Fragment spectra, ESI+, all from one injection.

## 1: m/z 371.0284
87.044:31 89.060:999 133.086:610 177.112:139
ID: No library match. Formula candidates: C11H17O10P2+ (89% of fragment height). Small ions: 133.086 C6H13O3+, 89.060 C4H9O2+. Often a marker: 133.086 (polyethylene glycol unit), 89.060 (polyethylene glycol unit); isomers are possible. Eluted at 544 s.

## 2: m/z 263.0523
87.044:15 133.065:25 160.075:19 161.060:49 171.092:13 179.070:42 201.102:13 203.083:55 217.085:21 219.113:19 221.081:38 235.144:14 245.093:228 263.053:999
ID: Ion formula C11H12NaO6+; adduct and structure open. Another ion of the same compound would help confirm this. Eluted at 575 s.

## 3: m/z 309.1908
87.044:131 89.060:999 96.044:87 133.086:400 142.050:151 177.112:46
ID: Ion C14H29O7+, likely [M+H]+ of C14H28O7; structure open. Eluted at 560 s.
Fragment ions: 177.112 = C8H17O4+ (C6H12O3 lost) | 133.086 = C6H13O3+ (C8H16O4 lost) | 89.060 = C4H9O2+ | 87.044 = C4H7O2+
Structure candidates, most likely first: 21-Crown-7, C1COCCOCCOCCOCCOCCOCCO1 as [M+H]+ 0.41 | heptaethylene glycol, OCCOCCOCCOCCOCCOCCOCCO as [M+H-H2O]+ 0.40 | not listed 0.19

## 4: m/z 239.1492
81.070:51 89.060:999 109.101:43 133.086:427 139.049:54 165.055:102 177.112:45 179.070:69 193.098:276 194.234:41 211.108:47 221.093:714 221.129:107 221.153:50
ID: [M+H]+ of C10H22O6, probably pentaethylene glycol, OCCOCCOCCOCCOCCO. Class: Organooxygen compounds. Eluted at 546 s.
Fragment ions: 177.112 = C8H17O4+ (piece *CCOCCOCCOCCO) | 133.086 = C6H13O3+ (piece *CCOCCOCCO) | 109.101 = C8H13+ (C2H10O6 lost) | 89.060 = C4H9O2+ (piece *CCOCCO) | 81.070 = C6H9+ (C4H14O6 lost)
Structure candidates for C10H22O6 [M+H]+, most likely first: pentaethylene glycol, OCCOCCOCCOCCOCCO 0.73 | not listed 0.27

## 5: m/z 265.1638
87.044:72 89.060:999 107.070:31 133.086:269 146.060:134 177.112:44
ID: [M+H]+ of C12H24O6; best candidate, uncertain: 18-Crown-6, C1COCCOCCOCCOCCOCCO1. Eluted at 545 s.
Fragment ions: 177.112 = C8H17O4+ (C4H8O2 lost) | 133.086 = C6H13O3+ (C6H12O3 lost) | 89.060 = C4H9O2+ (C8H16O4 lost) | 87.044 = C4H7O2+ (C8H18O4 lost)
Structure candidates for C12H24O6 [M+H]+, most likely first: 18-Crown-6, C1COCCOCCOCCOCCOCCO1 0.56 | not listed 0.44

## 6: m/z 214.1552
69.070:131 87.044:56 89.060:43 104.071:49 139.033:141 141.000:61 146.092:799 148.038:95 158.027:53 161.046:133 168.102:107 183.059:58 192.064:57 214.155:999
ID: Ion formula probably C10H20N3O2+. This spectrum alone may not be enough to confirm it. Eluted at 545 s.
Fragment ions: 214.155 = C10H20N3O2+ precursor | 168.102 = C9H14NO2+ (CH6N2 lost) | 146.092 = C5H12N3O2+ (C5H8 lost) | 104.071 = C4H10NO2+ (C6H10N2 lost) | 87.044 = C4H7O2+ (C6H13N3 lost) | 69.070 = C5H9+ (C5H11N3O2 lost)
Structure candidates for C10H19N3O2 [M+H]+, most likely first: CC(C)=CCNC(N)=NCCCC(=O)O 0.13 | N-(3-carboxypropyl)-N-(3-methyl-2-butenyl) guanidine, CC(C)=CCN(CCCC(=O)O)C(=N)N 0.06 | CC(C)=CCOC(=O)CCCN=C(N)N (in silico) 0.04 | not listed 0.77

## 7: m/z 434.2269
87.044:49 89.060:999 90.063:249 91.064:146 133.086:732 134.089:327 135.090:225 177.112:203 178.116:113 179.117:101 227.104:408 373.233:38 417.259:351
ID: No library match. No confident formula. Small ions: 133.086 C6H13O3+, 89.060 C4H9O2+. Often a marker: 133.086 (polyethylene glycol unit), 89.060 (polyethylene glycol unit); isomers are possible. Eluted at 560 s.

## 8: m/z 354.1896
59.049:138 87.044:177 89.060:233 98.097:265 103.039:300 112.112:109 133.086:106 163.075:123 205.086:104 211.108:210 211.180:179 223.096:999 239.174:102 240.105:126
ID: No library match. No confident formula. Small ions: 133.086 C6H13O3+, 112.112 C7H14N+, 103.039 C4H7O3+, 98.097 C6H12N+, 89.060 C4H9O2+, 87.044 C4H7O2+, 59.049 C3H7O+. Often a marker: 89.060 (polyethylene glycol unit); isomers are possible. Eluted at 557 s.

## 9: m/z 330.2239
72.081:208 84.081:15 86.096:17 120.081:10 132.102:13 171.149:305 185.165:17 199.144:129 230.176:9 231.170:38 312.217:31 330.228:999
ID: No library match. No confident formula. Small ions: 86.096 C5H12N+, 72.081 C4H10N+. Eluted at 565 s.

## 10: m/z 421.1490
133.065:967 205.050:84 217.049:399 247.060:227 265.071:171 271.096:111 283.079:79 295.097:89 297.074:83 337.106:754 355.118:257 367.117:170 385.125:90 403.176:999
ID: Ion C21H25O9+, likely [M+H]+ of C21H24O9; structure open. Eluted at 566 s.
Fragment ions: 367.117 = C21H19O6+ (3 H2O lost) | 355.118 = C20H19O6+ (CH6O3 lost) | 337.106 = C20H17O5+ (CH8O4 lost) | 295.097 = C18H15O4+ (C3H10O5 lost) | 271.096 = C16H15O4+ (C5H10O5 lost) | 265.071 = C13H13O6+ (C8H12O3 lost) | 247.060 = C13H11O5+ (C8H14O4 lost) | 217.049 = C12H9O4+ | 205.050 = C11H9O4+ | 133.065 = C9H9O+
Structure candidates for C21H24O9 [M+H]+, most likely first: OCC1OC(c2c(O)cc3c(c2O)CCC(c2ccc(O)cc2)O3)C(O)C(O)C1O (in silico) 0.11 | not listed 0.89

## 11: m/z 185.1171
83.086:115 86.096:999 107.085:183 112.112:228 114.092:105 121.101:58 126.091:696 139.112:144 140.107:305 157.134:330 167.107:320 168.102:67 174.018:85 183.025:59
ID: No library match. No confident formula. Losses from the precursor: H2O to 167.107, CH2O2 to 139.112. Small ions: 140.107 C8H14NO+, 139.112 C9H15O+, 126.091 C7H12NO+, 121.101 C9H13+, 114.092 C6H12NO+, 112.112 C7H14N+, 107.085 C8H11+, 83.086 C6H11+. Eluted at 547 s.

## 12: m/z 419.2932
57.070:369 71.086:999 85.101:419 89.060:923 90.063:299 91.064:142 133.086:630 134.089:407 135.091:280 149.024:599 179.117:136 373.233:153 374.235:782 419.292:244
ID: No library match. No confident formula. Losses from the precursor: C2H7N to 374.235. Small ions: 133.086 C6H13O3+, 89.060 C4H9O2+, 85.101 C6H13+, 71.086 C5H11+, 57.070 C4H9+. Often a marker: 133.086 (polyethylene glycol unit), 89.060 (polyethylene glycol unit); isomers are possible. Eluted at 546 s.

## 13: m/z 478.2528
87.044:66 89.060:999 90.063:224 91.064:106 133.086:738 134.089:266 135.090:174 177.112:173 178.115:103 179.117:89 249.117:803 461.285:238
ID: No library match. No confident formula. Small ions: 133.086 C6H13O3+, 89.060 C4H9O2+, 87.044 C4H7O2+. Often a marker: 133.086 (polyethylene glycol unit), 89.060 (polyethylene glycol unit); isomers are possible. Eluted at 573 s.

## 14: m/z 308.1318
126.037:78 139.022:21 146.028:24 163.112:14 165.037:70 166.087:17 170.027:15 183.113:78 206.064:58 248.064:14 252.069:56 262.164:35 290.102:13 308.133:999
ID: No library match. No confident formula. Losses from the precursor: C4H8 to 252.069. Eluted at 551 s.

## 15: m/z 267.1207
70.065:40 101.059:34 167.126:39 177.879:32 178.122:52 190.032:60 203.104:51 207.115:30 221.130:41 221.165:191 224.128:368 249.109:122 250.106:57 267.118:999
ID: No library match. No confident formula. Losses from the precursor: CH2O2 + H2O to 203.104. Small ions: 101.059 C5H9O2+, 70.065 C4H8N+. Eluted at 552 s.

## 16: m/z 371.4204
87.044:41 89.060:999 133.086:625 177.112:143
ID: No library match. No confident formula. Small ions: 133.086 C6H13O3+, 89.060 C4H9O2+. Often a marker: 133.086 (polyethylene glycol unit), 89.060 (polyethylene glycol unit); isomers are possible. Eluted at 545 s.

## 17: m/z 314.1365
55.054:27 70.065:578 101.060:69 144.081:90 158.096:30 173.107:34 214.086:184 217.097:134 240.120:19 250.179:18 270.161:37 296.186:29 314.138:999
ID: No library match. No confident formula. Small ions: 173.107 C11H13N2+, 158.096 C11H12N+, 144.081 C10H10N+, 101.060 C5H9O2+, 70.065 C4H8N+. Often a marker: 70.065 (proline immonium); isomers are possible. Eluted at 567 s.

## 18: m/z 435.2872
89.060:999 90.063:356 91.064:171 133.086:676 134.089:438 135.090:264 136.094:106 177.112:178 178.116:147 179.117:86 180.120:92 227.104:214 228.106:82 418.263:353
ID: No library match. No confident formula. Small ions: 133.086 C6H13O3+, 89.060 C4H9O2+. Often a marker: 133.086 (polyethylene glycol unit), 89.060 (polyethylene glycol unit); isomers are possible. Eluted at 561 s.

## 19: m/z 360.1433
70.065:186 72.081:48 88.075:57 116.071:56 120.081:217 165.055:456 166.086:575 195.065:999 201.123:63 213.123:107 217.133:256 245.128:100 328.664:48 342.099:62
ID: Ion C19H22NO6+, likely [M+H]+ of C19H21NO6; structure open. Eluted at 555 s.
Fragment ions: 195.065 = C10H11O4+ (C9H11NO2 lost) | 166.086 = C9H12NO2+ (C10H10O4 lost) | 165.055 = C9H9O3+ (C10H13NO3 lost) | 120.081 = C8H10N+ | 116.071 = C5H10NO2+ | 88.075 = C4H10NO+ | 72.081 = C4H10N+ | 70.065 = C4H8N+

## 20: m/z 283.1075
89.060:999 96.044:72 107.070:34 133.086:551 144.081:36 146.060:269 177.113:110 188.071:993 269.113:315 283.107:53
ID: Ion formula probably C16H15N2O3+. This spectrum alone may not be enough to confirm it. Eluted at 559 s.
Fragment ions: 283.107 = C16H15N2O3+ precursor | 188.071 = C11H10NO2+ (C5H5NO lost) | 146.060 = C9H8NO+ (C7H7NO2 lost) | 96.044 = C5H6NO+ (C11H9NO2 lost)
Structure candidates for C16H14N2O3 [M+H]+, most likely first: CC(O)=C1C(=O)C2Cc3c([nH]c4ccccc34)CN2C1=O 0.10 | not listed 0.90

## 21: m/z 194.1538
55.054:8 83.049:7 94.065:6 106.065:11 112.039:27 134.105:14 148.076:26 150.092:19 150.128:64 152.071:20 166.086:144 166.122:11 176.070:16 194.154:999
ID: Ion formula probably C12H20NO+. Eluted at 557 s.

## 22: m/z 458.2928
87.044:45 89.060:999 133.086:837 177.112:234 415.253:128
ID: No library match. Formula candidates: C24H44NO5S+ (86% of fragment height). Small ions: 133.086 C6H13O3+, 89.060 C4H9O2+. Often a marker: 133.086 (polyethylene glycol unit), 89.060 (polyethylene glycol unit); isomers are possible. Eluted at 558 s.

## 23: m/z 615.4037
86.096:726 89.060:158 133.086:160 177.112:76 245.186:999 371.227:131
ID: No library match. No confident formula. Small ions: 133.086 C6H13O3+, 89.060 C4H9O2+, 86.096 C5H12N+. Often a marker: 133.086 (polyethylene glycol unit), 89.060 (polyethylene glycol unit), 86.096 (leucine or isoleucine immonium); isomers are possible. Eluted at 544 s.

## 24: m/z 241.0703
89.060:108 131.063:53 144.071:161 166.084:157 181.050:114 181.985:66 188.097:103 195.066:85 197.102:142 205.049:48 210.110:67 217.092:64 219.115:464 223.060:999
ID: Ion C11H13O6+, likely [M+H]+ of C11H12O6; structure open. Eluted at 575 s.
Fragment ions: 223.060 = C11H11O5+ (H2O lost) | 205.049 = C11H9O4+ (2 H2O lost) | 195.066 = C10H11O4+ (CH2O2 lost) | 181.050 = C9H9O4+ (C2H4O2 lost) | 89.060 = C4H9O2+ (C7H4O4 lost)

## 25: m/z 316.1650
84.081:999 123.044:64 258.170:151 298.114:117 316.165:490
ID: Ion formula probably C17H22N3O3+. Eluted at 549 s.
Fragment ions: 316.165 = C17H22N3O3+ precursor | 123.044 = C7H7O2+ (C10H15N3O lost) | 84.081 = C5H10N+

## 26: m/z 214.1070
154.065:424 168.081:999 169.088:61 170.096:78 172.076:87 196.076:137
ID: Ion formula probably C10H16NO4+. Much of the strong signal is not assigned to this ion. Eluted at 548 s.

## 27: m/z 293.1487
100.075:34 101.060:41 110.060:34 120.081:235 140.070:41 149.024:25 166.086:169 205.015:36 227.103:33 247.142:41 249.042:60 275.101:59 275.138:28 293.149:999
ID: Ion formula C15H21N2O4+; adduct and structure open. Class: Carboxylic acids and derivatives. This scan alone may not settle the call. Eluted at 546 s.
Fragment ions: 293.149 = C15H21N2O4+ precursor | 227.103 = C10H15N2O4+ (C5H6 lost) | 166.086 = C9H12NO2+ (C6H9NO2 lost) | 149.024 = C8H5O3+ (C7H16N2O lost) | 140.070 = C7H10NO2+ (C8H11NO2 lost) | 120.081 = C8H10N+ (C7H11NO4 lost) | 110.060 = C6H8NO+ (C9H13NO3 lost) | 101.060 = C5H9O2+ (C10H12N2O2 lost) | 100.075 = C5H10NO+ (C10H11NO3 lost)
Structure candidates for C15H20N2O4 [M+H]+, most likely first: NCCCCC(=O)C(=O)NC(Cc1ccccc1)C(=O)O (in silico) 0.04 | CC(C)C(NC=O)C(=O)NC(Cc1ccccc1)C(=O)O (in silico) 0.03 | CC(C)CC(=NO)C(=O)NC(Cc1ccccc1)C(=O)O 0.03 | not listed 0.90

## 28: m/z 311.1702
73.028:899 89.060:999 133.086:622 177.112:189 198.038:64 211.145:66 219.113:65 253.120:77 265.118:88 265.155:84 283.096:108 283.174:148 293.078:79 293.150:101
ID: [M+H]+ of C13H26O8; best candidate, uncertain: O=COCCOCCOCCOCCOCCOCCO. Class: Carboxylic acids and derivatives. Eluted at 566 s.
Fragment ions: 283.174 = C12H27O7+ (CO lost) | 177.112 = C8H17O4+ (C5H10O4 lost) | 133.086 = C6H13O3+ (C7H14O5 lost) | 89.060 = C4H9O2+ | 73.028 = C3H5O2+
Structure candidates for C13H26O8 [M+H]+, most likely first: O=COCCOCCOCCOCCOCCOCCO 0.69 | O=C(O)CCOCCOCCOCCOCCOCCO 0.03 | not listed 0.28

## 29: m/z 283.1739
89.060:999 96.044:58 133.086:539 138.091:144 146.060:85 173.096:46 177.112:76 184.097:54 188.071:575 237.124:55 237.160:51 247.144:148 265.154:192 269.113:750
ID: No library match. No confident formula. Small ions: 133.086 C6H13O3+, 89.060 C4H9O2+. Often a marker: 133.086 (polyethylene glycol unit), 89.060 (polyethylene glycol unit); isomers are possible. Eluted at 561 s.

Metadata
Species: Homo sapiens
Treatment: vegan diet
Extract: lyophilized
Material: stool
Method: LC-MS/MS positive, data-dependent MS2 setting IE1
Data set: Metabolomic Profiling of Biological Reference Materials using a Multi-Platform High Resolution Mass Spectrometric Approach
